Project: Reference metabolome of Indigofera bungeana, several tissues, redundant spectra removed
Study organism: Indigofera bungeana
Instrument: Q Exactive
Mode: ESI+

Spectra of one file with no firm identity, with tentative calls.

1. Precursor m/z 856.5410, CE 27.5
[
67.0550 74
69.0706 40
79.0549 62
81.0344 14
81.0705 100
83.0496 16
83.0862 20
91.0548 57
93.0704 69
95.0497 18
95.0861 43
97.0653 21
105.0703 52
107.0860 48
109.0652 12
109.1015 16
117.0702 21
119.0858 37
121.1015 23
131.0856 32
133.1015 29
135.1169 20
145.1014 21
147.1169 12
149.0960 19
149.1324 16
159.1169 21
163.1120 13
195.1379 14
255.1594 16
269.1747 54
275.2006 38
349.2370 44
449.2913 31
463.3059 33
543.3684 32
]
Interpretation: Fragments with one fitting formula: 163.1120 C11H15O+, 159.1169 C12H15+, 149.1324 C11H17+, 149.0960 C10H13O+, 147.1169 C11H15+, 145.1014 C11H13+, 135.1169 C10H15+, 133.1015 C10H13+, 131.0856 C10H11+, 121.1015 C9H13+, 119.0858 C9H11+, 117.0702 C9H9+, 109.1015 C8H13+, 109.0652 C7H9O+, 107.0860 C8H11+, 105.0703 C8H9+, 97.0653 C6H9O+, 95.0861 C7H11+, 93.0704 C7H9+, 83.0496 C5H7O+.

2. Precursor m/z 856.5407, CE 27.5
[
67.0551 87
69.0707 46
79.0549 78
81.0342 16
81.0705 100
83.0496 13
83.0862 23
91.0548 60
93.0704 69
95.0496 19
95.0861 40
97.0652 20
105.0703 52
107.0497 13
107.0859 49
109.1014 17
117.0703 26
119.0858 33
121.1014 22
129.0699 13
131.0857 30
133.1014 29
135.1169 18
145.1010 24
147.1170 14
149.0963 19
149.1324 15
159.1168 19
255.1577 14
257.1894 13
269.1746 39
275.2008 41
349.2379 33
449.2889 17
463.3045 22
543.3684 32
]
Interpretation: Fragments with one fitting formula: 159.1168 C12H15+, 149.1324 C11H17+, 149.0963 C10H13O+, 147.1170 C11H15+, 145.1010 C11H13+, 135.1169 C10H15+, 133.1014 C10H13+, 131.0857 C10H11+, 129.0699 C10H9+, 121.1014 C9H13+, 119.0858 C9H11+, 117.0703 C9H9+, 109.1014 C8H13+, 107.0859 C8H11+, 107.0497 C7H7O+, 105.0703 C8H9+, 97.0652 C6H9O+, 95.0496 C6H7O+, 93.0704 C7H9+, 91.0548 C7H7+, 83.0496 C5H7O+. Often a marker: 91.0548 (benzyl or tropylium); isomers are possible.

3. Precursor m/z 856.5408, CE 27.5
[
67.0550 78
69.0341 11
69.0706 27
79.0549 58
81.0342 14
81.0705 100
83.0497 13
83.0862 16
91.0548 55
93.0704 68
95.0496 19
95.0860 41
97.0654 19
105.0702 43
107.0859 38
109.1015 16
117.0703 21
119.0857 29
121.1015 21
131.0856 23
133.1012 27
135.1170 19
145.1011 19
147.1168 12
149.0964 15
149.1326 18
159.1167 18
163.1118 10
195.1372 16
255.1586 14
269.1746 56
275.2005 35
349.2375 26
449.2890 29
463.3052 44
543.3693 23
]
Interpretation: Fragments with one fitting formula: 163.1118 C11H15O+, 159.1167 C12H15+, 149.1326 C11H17+, 149.0964 C10H13O+, 147.1168 C11H15+, 145.1011 C11H13+, 135.1170 C10H15+, 133.1012 C10H13+, 131.0856 C10H11+, 121.1015 C9H13+, 119.0857 C9H11+, 117.0703 C9H9+, 109.1015 C8H13+, 107.0859 C8H11+, 105.0702 C8H9+, 95.0860 C7H11+, 95.0496 C6H7O+, 93.0704 C7H9+, 91.0548 C7H7+. Often a marker: 91.0548 (benzyl or tropylium); isomers are possible.

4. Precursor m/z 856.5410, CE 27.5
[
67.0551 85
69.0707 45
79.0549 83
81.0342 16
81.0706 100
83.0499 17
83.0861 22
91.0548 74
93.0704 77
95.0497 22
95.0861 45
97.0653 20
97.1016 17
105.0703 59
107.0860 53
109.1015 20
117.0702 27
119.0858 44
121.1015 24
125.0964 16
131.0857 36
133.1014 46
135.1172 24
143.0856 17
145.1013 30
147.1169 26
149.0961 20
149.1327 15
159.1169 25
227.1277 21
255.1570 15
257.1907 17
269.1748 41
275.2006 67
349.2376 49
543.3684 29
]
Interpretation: Fragments with one fitting formula: 159.1169 C12H15+, 149.1327 C11H17+, 149.0961 C10H13O+, 147.1169 C11H15+, 145.1013 C11H13+, 143.0856 C11H11+, 135.1172 C10H15+, 133.1014 C10H13+, 131.0857 C10H11+, 125.0964 C8H13O+, 121.1015 C9H13+, 119.0858 C9H11+, 117.0702 C9H9+, 109.1015 C8H13+, 107.0860 C8H11+, 105.0703 C8H9+, 97.1016 C7H13+, 97.0653 C6H9O+, 95.0861 C7H11+, 93.0704 C7H9+.

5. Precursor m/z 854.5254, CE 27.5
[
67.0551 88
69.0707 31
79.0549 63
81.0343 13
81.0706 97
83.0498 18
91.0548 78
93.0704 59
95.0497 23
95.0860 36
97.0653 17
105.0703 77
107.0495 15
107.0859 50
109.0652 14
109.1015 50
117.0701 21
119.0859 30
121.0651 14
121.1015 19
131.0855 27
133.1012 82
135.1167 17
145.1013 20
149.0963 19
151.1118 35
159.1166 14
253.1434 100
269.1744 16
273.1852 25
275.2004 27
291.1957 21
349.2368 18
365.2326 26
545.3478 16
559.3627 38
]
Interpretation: Fragments with one fitting formula: 159.1166 C12H15+, 151.1118 C10H15O+, 149.0963 C10H13O+, 145.1013 C11H13+, 135.1167 C10H15+, 133.1012 C10H13+, 131.0855 C10H11+, 121.1015 C9H13+, 121.0651 C8H9O+, 119.0859 C9H11+, 117.0701 C9H9+, 109.1015 C8H13+, 109.0652 C7H9O+, 107.0859 C8H11+, 107.0495 C7H7O+, 105.0703 C8H9+, 97.0653 C6H9O+, 95.0860 C7H11+, 95.0497 C6H7O+, 93.0704 C7H9+.

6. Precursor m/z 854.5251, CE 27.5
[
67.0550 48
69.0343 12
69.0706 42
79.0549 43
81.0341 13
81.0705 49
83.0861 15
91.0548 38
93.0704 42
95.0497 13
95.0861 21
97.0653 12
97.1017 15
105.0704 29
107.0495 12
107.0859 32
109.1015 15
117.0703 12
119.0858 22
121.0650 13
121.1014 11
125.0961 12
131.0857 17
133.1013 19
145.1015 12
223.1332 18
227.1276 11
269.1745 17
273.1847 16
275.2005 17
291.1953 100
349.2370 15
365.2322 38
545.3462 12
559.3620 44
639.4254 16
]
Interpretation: Fragments with one fitting formula: 145.1015 C11H13+, 133.1013 C10H13+, 131.0857 C10H11+, 125.0961 C8H13O+, 121.1014 C9H13+, 121.0650 C8H9O+, 119.0858 C9H11+, 117.0703 C9H9+, 109.1015 C8H13+, 107.0859 C8H11+, 107.0495 C7H7O+, 105.0704 C8H9+, 97.1017 C7H13+, 97.0653 C6H9O+, 95.0861 C7H11+, 95.0497 C6H7O+, 93.0704 C7H9+.

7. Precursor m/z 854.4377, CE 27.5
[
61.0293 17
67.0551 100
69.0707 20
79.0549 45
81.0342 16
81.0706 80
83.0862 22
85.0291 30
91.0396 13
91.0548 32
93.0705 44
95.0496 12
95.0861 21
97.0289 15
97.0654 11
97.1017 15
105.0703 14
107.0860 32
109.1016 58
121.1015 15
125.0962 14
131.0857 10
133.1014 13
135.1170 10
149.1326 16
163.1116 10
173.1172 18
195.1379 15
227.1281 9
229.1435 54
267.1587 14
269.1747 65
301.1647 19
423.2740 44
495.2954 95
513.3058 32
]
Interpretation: Fragments with one fitting formula: 173.1172 C9H17O3+, 163.1116 C11H15O+, 149.1326 C11H17+, 135.1170 C10H15+, 133.1014 C10H13+, 131.0857 C10H11+, 125.0962 C8H13O+, 121.1015 C9H13+, 109.1016 C8H13+, 107.0860 C8H11+, 105.0703 C8H9+, 97.1017 C7H13+, 97.0289 C5H5O2+, 95.0496 C6H7O+, 91.0548 C7H7+. Often a marker: 91.0548 (benzyl or tropylium); isomers are possible.

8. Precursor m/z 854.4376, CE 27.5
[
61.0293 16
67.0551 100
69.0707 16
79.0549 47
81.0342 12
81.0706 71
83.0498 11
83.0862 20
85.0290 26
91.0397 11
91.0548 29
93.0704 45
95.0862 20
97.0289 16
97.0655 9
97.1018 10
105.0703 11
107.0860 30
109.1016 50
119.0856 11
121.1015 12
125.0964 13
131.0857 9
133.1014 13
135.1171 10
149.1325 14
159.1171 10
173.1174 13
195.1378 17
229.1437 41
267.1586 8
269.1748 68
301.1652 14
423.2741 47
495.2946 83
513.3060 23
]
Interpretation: Fragments with one fitting formula: 173.1174 C9H17O3+, 159.1171 C12H15+, 149.1325 C11H17+, 135.1171 C10H15+, 133.1014 C10H13+, 131.0857 C10H11+, 125.0964 C8H13O+, 121.1015 C9H13+, 119.0856 C9H11+, 109.1016 C8H13+, 107.0860 C8H11+, 105.0703 C8H9+, 97.0289 C5H5O2+, 93.0704 C7H9+.

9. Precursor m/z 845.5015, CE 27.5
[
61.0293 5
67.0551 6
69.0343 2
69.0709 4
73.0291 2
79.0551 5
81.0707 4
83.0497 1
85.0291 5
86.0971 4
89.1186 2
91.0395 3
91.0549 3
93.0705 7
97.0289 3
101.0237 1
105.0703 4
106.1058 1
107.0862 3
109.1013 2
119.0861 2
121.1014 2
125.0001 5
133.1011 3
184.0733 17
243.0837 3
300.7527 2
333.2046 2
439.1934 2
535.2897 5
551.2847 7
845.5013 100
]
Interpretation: Fragments with one fitting formula: 133.1011 C10H13+, 121.1014 C9H13+, 109.1013 C8H13+, 105.0703 C8H9+, 101.0237 C4H5O3+, 97.0289 C5H5O2+, 91.0395 C3H7O3+.

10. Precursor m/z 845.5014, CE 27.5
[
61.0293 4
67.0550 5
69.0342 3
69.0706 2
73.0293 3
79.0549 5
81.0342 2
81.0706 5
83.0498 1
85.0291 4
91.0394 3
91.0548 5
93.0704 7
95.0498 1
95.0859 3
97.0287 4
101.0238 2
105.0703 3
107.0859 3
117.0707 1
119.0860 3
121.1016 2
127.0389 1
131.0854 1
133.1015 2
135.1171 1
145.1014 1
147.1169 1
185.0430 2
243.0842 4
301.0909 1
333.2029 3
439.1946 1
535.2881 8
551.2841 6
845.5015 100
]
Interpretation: Fragments with one fitting formula: 147.1169 C11H15+, 145.1014 C11H13+, 135.1171 C10H15+, 133.1015 C10H13+, 131.0854 C10H11+, 127.0389 C6H7O3+, 121.1016 C9H13+, 119.0860 C9H11+, 107.0859 C8H11+, 105.0703 C8H9+, 101.0238 C4H5O3+, 97.0287 C5H5O2+, 95.0859 C7H11+, 93.0704 C7H9+, 91.0548 C7H7+, 91.0394 C3H7O3+. Often a marker: 91.0548 (benzyl or tropylium); isomers are possible.

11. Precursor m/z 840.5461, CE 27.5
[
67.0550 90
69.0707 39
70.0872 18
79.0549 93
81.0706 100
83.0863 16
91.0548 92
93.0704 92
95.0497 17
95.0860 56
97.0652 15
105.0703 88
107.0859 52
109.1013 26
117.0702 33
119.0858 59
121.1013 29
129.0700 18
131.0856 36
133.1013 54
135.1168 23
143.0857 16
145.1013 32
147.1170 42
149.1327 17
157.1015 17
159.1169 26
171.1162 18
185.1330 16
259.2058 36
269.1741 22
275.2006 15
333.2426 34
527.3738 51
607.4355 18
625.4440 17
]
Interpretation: Fragments with one fitting formula: 159.1169 C12H15+, 157.1015 C12H13+, 149.1327 C11H17+, 147.1170 C11H15+, 145.1013 C11H13+, 143.0857 C11H11+, 135.1168 C10H15+, 133.1013 C10H13+, 131.0856 C10H11+, 129.0700 C10H9+, 121.1013 C9H13+, 119.0858 C9H11+, 117.0702 C9H9+, 109.1013 C8H13+, 107.0859 C8H11+, 105.0703 C8H9+, 97.0652 C6H9O+, 95.0860 C7H11+, 93.0704 C7H9+.

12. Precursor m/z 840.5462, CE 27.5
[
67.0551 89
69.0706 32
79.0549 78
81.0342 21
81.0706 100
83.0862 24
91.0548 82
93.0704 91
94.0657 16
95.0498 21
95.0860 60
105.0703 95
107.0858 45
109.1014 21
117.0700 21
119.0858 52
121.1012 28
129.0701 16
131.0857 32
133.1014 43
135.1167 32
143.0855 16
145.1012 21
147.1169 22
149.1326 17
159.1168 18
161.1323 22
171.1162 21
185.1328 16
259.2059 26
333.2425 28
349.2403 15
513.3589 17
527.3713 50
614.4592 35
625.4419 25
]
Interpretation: Fragments with one fitting formula: 161.1323 C12H17+, 159.1168 C12H15+, 149.1326 C11H17+, 147.1169 C11H15+, 145.1012 C11H13+, 143.0855 C11H11+, 135.1167 C10H15+, 133.1014 C10H13+, 131.0857 C10H11+, 129.0701 C10H9+, 121.1012 C9H13+, 119.0858 C9H11+, 117.0700 C9H9+, 109.1014 C8H13+, 107.0858 C8H11+, 105.0703 C8H9+, 95.0860 C7H11+, 94.0657 C6H8N+, 93.0704 C7H9+.

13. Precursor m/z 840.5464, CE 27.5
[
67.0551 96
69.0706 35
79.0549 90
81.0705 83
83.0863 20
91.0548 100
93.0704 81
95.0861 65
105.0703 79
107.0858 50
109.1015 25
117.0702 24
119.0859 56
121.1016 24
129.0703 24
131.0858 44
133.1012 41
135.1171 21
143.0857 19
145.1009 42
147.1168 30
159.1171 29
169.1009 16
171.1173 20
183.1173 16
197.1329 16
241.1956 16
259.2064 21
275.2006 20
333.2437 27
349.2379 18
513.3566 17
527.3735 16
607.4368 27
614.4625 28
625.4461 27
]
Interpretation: Fragments with one fitting formula: 171.1173 C13H15+, 169.1009 C13H13+, 159.1171 C12H15+, 147.1168 C11H15+, 145.1009 C11H13+, 143.0857 C11H11+, 135.1171 C10H15+, 133.1012 C10H13+, 131.0858 C10H11+, 129.0703 C10H9+, 121.1016 C9H13+, 119.0859 C9H11+, 117.0702 C9H9+, 109.1015 C8H13+, 107.0858 C8H11+, 105.0703 C8H9+, 93.0704 C7H9+, 91.0548 C7H7+. Often a marker: 91.0548 (benzyl or tropylium); isomers are possible.

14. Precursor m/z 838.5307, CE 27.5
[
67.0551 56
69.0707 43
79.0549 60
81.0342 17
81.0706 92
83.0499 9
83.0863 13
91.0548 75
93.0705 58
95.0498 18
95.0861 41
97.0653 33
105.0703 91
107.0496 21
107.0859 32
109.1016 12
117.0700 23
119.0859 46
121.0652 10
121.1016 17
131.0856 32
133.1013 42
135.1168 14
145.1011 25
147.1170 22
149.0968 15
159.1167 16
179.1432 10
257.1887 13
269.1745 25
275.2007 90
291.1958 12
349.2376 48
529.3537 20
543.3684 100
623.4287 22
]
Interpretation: Ion formula probably C45H76NO13+. Estimated probability 0.51.
Peaks:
- m/z 543.3684 C33H51O6+
- m/z 529.3537 C32H49O6+
- m/z 349.2376 C21H33O4+
- m/z 291.1958 C18H27O3+
- m/z 275.2007 C18H27O2+
- m/z 269.1745 C15H25O4+
- m/z 179.1432 C12H19O+
- m/z 159.1167 C12H15+
- m/z 149.0968 C10H13O+
- m/z 147.1170 C11H15+
- m/z 145.1011 C11H13+
- m/z 135.1168 C10H15+
- m/z 133.1013 C10H13+
- m/z 131.0856 C10H11+
- m/z 121.1016 C9H13+
- m/z 121.0652 C8H9O+
- m/z 119.0859 C9H11+
- m/z 117.0700 C9H9+
- m/z 109.1016 C8H13+
- m/z 107.0859 C8H11+
- m/z 107.0496 C7H7O+
- m/z 105.0703 C8H9+
- m/z 97.0653 C6H9O+
- m/z 95.0861 C7H11+
- m/z 95.0498 C6H7O+
- m/z 93.0705 C7H9+
- m/z 91.0548 C7H7+
- m/z 83.0863 C6H11+
- m/z 83.0499 C5H7O+
- m/z 81.0706 C6H9+
- m/z 81.0342 C5H5O+
- m/z 79.0549 C6H7+
- m/z 69.0707 C5H9+
- m/z 67.0551 C5H7+

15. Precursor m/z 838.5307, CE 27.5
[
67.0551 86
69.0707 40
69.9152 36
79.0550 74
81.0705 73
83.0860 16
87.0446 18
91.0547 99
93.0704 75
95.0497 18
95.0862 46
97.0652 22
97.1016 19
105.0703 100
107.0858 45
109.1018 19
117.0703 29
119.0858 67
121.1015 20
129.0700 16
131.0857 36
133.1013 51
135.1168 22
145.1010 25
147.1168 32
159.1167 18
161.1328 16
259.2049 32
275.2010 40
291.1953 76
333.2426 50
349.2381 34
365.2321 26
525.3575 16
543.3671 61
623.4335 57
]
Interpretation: Ion formula probably C45H76NO13+. Estimated probability 0.51.
Peaks:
- m/z 543.3671 C33H51O6+
- m/z 525.3575 C33H49O5+
- m/z 365.2321 C21H33O5+
- m/z 349.2381 C21H33O4+
- m/z 333.2426 C21H33O3+
- m/z 291.1953 C18H27O3+
- m/z 275.2010 C18H27O2+
- m/z 259.2049 C18H27O+
- m/z 161.1328 C12H17+
- m/z 159.1167 C12H15+
- m/z 147.1168 C11H15+
- m/z 145.1010 C11H13+
- m/z 135.1168 C10H15+
- m/z 133.1013 C10H13+
- m/z 131.0857 C10H11+
- m/z 129.0700 C10H9+
- m/z 121.1015 C9H13+
- m/z 119.0858 C9H11+
- m/z 117.0703 C9H9+
- m/z 109.1018 C8H13+
- m/z 107.0858 C8H11+
- m/z 105.0703 C8H9+
- m/z 97.1016 C7H13+
- m/z 97.0652 C6H9O+
- m/z 95.0862 C7H11+
- m/z 95.0497 C6H7O+
- m/z 93.0704 C7H9+
- m/z 91.0547 C7H7+
- m/z 87.0446 C4H7O2+
- m/z 83.0860 C6H11+
- m/z 81.0705 C6H9+
- m/z 79.0550 C6H7+
- m/z 69.0707 C5H9+
- m/z 67.0551 C5H7+
